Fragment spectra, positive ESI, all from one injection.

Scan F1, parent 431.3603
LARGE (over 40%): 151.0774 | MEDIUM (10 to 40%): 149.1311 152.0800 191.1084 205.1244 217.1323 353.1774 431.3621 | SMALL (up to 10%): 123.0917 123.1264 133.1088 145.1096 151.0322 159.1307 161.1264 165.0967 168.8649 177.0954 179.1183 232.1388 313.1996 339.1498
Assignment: By mass alone: 123.0917 C7H11N2+. It comes off at 647 s.

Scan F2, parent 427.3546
LARGE (over 40%): 165.0903 [C10H13O2+] | MEDIUM (10 to 40%): 137.0895 163.0753 [C10H11O2+] 166.0930 | SMALL (up to 10%): 143.0904 151.0700 171.0512 173.0954 [C12H13O+] 215.0876 224.0648 231.1176 243.1399 253.1484 321.2020 327.1765 339.1992 351.3118 353.1667 368.2392 371.1937 382.6548 402.0883
Assignment: Best ion formula, uncertain: C29H47O2+. This spectrum alone may not be enough to confirm it. It comes off at 632 s.

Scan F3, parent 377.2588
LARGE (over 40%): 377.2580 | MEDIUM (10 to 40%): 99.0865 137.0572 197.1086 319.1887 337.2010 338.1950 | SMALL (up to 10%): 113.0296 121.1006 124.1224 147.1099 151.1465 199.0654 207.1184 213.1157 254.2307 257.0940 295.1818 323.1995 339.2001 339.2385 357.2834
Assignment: By mass alone: 121.1006 C9H13+. It comes off at 659 s.

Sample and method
Sample origin: Homo sapiens
MS platform: maXis
Preparation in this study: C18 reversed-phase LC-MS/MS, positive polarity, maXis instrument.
Run details: clinical group: inflammatory bowel disease; material: stool; method: C18 LC-MS/MS, positive mode, maXis
Title: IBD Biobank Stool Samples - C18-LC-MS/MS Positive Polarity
Tags: Human, IBD, Stool
